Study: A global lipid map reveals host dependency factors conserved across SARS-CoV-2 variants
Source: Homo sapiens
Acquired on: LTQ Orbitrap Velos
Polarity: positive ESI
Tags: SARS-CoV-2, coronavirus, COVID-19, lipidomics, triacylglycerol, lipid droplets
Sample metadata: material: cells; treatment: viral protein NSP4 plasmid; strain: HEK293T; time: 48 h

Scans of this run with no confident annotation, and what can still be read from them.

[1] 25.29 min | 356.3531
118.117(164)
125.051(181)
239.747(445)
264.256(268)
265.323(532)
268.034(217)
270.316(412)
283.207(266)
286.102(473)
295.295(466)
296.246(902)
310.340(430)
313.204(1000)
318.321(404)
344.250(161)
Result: Ion formula C22H46NO2+; adduct and structure open.

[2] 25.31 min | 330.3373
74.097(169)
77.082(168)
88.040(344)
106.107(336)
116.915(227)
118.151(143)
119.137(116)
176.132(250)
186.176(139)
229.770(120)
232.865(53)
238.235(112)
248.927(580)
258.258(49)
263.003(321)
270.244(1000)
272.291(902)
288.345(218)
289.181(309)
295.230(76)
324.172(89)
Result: Tentative composition C20H44NO2+. Some main peaks are unassigned, so the spectrum may be mixed.

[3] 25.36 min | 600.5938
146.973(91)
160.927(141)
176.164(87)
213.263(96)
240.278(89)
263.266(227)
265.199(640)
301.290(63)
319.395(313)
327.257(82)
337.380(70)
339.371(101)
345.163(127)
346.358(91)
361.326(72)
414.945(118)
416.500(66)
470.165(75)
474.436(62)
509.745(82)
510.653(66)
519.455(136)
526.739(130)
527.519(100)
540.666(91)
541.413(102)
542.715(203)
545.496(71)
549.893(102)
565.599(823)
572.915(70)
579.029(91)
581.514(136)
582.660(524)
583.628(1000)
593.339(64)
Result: Tentative composition C37H78NO4+. This scan alone may not settle the call. Some main peaks are unassigned, so the spectrum may be mixed.

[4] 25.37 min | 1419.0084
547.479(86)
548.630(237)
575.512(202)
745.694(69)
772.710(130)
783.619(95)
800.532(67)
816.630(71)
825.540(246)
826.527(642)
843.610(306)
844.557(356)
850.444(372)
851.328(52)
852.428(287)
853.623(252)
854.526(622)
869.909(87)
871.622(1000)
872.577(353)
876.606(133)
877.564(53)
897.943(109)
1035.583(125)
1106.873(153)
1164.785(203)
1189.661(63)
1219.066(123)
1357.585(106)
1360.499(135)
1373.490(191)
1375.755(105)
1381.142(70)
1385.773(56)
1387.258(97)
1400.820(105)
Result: Tentative composition C77H146NO17P2+. Some main peaks are unassigned, so the spectrum may be mixed.

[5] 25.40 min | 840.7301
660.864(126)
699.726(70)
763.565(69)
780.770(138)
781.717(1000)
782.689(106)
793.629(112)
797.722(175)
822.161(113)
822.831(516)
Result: Tentative composition C50H98NO8+. Class: Sphingolipids.

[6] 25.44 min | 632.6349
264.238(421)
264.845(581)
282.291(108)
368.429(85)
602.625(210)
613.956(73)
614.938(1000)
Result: Neutral losses: CH2O to 602.625. Ion formula C42H82NO2+; adduct and structure open. This scan alone may not settle the call. Some main peaks are unassigned, so the spectrum may be mixed.

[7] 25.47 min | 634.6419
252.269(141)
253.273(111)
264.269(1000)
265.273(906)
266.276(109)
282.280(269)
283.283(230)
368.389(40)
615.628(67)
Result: Likely inorganic or metal-containing ion. This scan alone may not settle the call.

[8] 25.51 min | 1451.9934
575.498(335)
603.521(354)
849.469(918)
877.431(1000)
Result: Tentative composition C79H146NaO17P2+. Another ion of the same compound would help confirm this. Some main peaks are unassigned, so the spectrum may be mixed.
